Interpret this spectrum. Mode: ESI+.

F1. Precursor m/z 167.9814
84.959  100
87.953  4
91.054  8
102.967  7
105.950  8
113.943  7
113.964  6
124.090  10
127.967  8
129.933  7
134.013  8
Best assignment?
Likely inorganic or metal-containing ion. It comes off at 1.3 min.

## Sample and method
Acquired on: maXis
This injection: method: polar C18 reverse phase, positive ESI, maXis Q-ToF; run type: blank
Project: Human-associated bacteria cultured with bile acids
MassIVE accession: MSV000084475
